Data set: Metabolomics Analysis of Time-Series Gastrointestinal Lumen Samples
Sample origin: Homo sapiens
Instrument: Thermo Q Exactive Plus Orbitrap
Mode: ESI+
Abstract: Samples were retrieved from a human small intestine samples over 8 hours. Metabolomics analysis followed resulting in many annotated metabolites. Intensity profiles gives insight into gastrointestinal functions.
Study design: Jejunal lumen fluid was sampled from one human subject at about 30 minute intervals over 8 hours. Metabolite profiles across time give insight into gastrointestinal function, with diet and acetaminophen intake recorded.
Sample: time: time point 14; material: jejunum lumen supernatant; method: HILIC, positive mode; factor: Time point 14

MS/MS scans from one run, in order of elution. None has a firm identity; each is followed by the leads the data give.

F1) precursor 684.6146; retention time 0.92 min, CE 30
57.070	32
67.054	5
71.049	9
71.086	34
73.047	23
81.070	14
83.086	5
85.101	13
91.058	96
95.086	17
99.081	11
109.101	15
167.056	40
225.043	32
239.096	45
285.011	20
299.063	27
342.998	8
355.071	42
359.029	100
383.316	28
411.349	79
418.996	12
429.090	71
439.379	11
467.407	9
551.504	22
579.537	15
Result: Composition C41H82NO6+; not identified further.

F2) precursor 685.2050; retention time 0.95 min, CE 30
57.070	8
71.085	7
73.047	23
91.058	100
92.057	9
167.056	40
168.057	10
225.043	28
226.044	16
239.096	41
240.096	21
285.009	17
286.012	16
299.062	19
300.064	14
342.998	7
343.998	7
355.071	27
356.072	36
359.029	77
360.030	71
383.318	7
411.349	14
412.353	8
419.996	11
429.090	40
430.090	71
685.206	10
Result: Small ions: 71.085 C5H11+, 57.070 C4H9+.

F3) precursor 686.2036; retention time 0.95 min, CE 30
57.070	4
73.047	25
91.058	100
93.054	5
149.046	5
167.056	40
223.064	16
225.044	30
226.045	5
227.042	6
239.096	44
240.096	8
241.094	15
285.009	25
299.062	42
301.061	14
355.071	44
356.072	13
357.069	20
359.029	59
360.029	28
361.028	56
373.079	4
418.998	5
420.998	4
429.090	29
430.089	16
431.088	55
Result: Small ions: 149.046 C6H5N4O+, 93.054 C3H9O3+.

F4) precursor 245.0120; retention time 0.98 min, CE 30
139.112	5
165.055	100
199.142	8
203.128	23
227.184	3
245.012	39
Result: Formula candidates: C9H9O6S+, score 0.53. If right, neutral C9H8O6S, [M+H]+. Neutral losses: SO3 to 165.055.

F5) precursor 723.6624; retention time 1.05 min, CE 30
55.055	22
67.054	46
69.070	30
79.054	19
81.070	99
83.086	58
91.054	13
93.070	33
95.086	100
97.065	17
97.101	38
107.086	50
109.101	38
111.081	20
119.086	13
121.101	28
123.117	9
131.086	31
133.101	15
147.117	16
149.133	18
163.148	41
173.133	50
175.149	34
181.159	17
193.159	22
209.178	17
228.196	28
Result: Formula candidates: C44H87N2O5+, score 0.88. Under C44H87N2O5+: assigned ions: 228.196 C13H26NO2+, 193.159 C13H21O+, 181.159 C12H21O+, 175.149 C13H19+, 173.133 C13H17+, 163.148 C12H19+, 149.133 C11H17+, 147.117 C11H15+, 133.101 C10H13+, 131.086 C10H11+, 123.117 C9H15+, 121.101 C9H13+, 119.086 C9H11+, 111.081 C7H11O+, 109.101 C8H13+, 107.086 C8H11+, 97.101 C7H13+, 97.065 C6H9O+, 95.086 C7H11+, 93.070 C7H9+, 91.054 C7H7+, 83.086 C6H11+, 81.070 C6H9+, 79.054 C6H7+, 69.070 C5H9+, 67.054 C5H7+, 55.055 C4H7+.

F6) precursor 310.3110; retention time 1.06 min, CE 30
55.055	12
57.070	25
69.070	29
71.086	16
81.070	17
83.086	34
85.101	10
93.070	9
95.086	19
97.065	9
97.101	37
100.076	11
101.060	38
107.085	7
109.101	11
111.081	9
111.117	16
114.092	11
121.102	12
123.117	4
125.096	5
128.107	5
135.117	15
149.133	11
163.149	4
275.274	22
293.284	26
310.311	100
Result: Composition C20H40NO+; not identified further. (p = 1.00).
Annotated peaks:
  310.311: precursor
  293.284: C20H37O+
  275.274: C20H35+
  163.149: C12H19+
  149.133: C11H17+
  135.117: C10H15+
  128.107: C7H14NO+
  125.096: C8H13O+
  123.117: C9H15+
  121.102: C9H13+
  114.092: C6H12NO+
  111.117: C8H15+
  111.081: C7H11O+
  109.101: C8H13+
  107.085: C8H11+
  100.076: C5H10NO+
  97.101: C7H13+
  97.065: C6H9O+
  95.086: C7H11+
  93.070: C7H9+
  85.101: C6H13+
  83.086: C6H11+
  81.070: C6H9+
  71.086: C5H11+
  69.070: C5H9+
  57.070: C4H9+
  55.055: C4H7+

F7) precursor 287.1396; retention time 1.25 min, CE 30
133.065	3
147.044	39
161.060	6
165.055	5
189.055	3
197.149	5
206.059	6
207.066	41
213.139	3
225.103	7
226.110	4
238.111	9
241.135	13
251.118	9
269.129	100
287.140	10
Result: Ion C16H19N2O3+, likely [M+H]+ of C16H18N2O3; structure open. (p = 0.86).
Annotated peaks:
  287.140: precursor
  269.129: C16H17N2O2+
  251.118: C16H15N2O+
  241.135: C15H17N2O+
  225.103: C14H13N2O+
  165.055: C9H9O3+
  161.060: C10H9O2+
  147.044: C9H7O2+

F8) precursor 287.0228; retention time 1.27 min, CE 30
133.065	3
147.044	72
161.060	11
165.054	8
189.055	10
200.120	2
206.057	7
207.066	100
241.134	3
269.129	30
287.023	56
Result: Formula candidates: C11H11O7S+, score 0.46. Neutral losses: SO3 to 207.066.

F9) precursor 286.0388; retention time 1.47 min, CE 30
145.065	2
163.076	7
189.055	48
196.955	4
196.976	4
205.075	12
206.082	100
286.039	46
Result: Formula candidates: C11H12NO6S+, score 0.88. If right, neutral C11H11NO6S, [M+H]+. Under C11H12NO6S+: assigned ions: 206.082 C11H12NO3+, 189.055 C11H9O3+, 163.076 C10H11O2+. Neutral losses: SO3 to 206.082.

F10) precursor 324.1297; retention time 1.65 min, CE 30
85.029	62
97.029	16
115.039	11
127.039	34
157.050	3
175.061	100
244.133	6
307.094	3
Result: Small ions: 127.039 C6H7O3+, 115.039 C5H7O3+, 97.029 C5H5O2+, 85.029 C4H5O2+.

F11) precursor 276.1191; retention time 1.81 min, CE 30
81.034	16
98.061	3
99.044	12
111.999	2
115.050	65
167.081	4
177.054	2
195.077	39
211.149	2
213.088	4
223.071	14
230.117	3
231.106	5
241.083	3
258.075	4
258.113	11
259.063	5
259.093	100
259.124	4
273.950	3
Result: Ion C10H18N3O6+, likely [M+NH4]+ of C10H14N2O6; structure open. (p = 0.84).
Annotated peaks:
  259.093: C10H15N2O6+
  223.071: C10H11N2O4+
  195.077: C9H11N2O3+
  167.081: C8H11N2O2+
  115.050: C4H7N2O2+
  99.044: C5H7O2+
  81.034: C5H5O+

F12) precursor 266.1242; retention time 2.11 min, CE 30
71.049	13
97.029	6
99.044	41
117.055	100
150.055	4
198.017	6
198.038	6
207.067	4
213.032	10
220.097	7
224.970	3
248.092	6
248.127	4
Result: Tentative composition C10H20NO7+. The call may need more than this one scan. (p = 0.73).
Annotated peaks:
  117.055: C5H9O3+
  99.044: C5H7O2+
  97.029: C5H5O2+
  71.049: C4H7O+
Chance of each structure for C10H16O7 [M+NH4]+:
  6-[2-(carboxymethoxy)ethoxy]-6-oxohexanoic acid, O=C(O)CCCCC(=O)OCCOCC(=O)O (in silico) 11%
  not listed 89%

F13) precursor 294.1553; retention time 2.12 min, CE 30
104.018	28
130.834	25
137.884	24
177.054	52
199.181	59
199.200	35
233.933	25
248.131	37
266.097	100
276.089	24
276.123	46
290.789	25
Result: Tentative composition C12H24NO7+. The call may need more than this one scan. Much of the strong signal is not assigned to this ion.

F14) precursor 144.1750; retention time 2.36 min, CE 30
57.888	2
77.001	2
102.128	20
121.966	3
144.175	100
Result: Tentatively Tripropylamine, CCCN(CCC)CCC (C9H21N, [M+H]+). Class: Organonitrogen compounds. (p = 0.60).
Annotated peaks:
  144.175: precursor
  102.128: C6H16N+
Chance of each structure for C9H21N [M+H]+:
  Tripropylamine, CCCN(CCC)CCC 60%
  not listed 40%

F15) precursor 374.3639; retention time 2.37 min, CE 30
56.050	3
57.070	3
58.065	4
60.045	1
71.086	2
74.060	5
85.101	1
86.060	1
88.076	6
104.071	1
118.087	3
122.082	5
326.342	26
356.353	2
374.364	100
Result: Tentatively N,N-bis(2-hydroxyethyl)octadecan-1-amine oxide, CCCCCCCCCCCCCCCCCC[N+]([O-])(CCO)CCO or a related isomer (C22H47NO3, [M+H]+). Class: Organonitrogen compounds. (p = 0.60).
Annotated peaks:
  374.364: precursor
  356.353: C22H46NO2+
  326.342: C21H44NO+
  122.082: C4H12NO3+
  118.087: C5H12NO2+
  88.076: C4H10NO+
  74.060: C3H8NO+
  71.086: C5H11+
  58.065: C3H8N+
  57.070: C4H9+
  56.050: C3H6N+
Chance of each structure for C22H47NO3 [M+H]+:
  N,N-bis(2-hydroxyethyl)octadecan-1-amine oxide, CCCCCCCCCCCCCCCCCC[N+]([O-])(CCO)CCO 60%
  not listed 40%

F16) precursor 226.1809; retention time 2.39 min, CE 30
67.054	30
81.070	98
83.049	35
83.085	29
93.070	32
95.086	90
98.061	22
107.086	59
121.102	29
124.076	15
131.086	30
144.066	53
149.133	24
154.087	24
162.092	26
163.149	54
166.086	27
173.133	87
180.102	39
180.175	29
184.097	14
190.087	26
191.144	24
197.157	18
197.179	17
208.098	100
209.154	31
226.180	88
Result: Tentative composition C13H24NO2+. (p = 0.62) The spectrum may be mixed.
Annotated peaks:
  226.180: precursor
  209.154: C13H21O2+
  191.144: C13H19O+
  180.175: C12H22N+
  173.133: C13H17+
  163.149: C12H19+
  154.087: C8H12NO2+
  149.133: C11H17+
  131.086: C10H11+
  124.076: C7H10NO+
  121.102: C9H13+
  107.086: C8H11+
  98.061: C5H8NO+
  95.086: C7H11+
  93.070: C7H9+
  83.085: C6H11+
  83.049: C5H7O+
  81.070: C6H9+
  67.054: C5H7+

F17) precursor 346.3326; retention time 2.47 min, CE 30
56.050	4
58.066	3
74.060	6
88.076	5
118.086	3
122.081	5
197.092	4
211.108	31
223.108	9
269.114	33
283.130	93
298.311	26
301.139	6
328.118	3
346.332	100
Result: Tentative composition C20H44NO3+. Another ion of the same compound would help confirm this. Much of the strong signal is not assigned to this ion. The spectrum may be mixed.

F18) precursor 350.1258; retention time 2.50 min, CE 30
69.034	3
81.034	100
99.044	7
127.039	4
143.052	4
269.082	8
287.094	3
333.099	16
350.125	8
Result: Tentative composition C18H16N5O3+. (p = 0.54).
Annotated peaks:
  350.125: precursor
  333.099: C18H13N4O3+
  269.082: C17H9N4+
  99.044: C5H7O2+
  81.034: C5H5O+

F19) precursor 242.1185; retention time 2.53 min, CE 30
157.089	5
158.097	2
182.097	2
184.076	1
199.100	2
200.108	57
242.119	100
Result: Ion C15H16NO2+, likely [M+H]+ of C15H15NO2; structure open. (p = 0.84).
Annotated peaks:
  242.119: precursor
  200.108: C13H14NO+
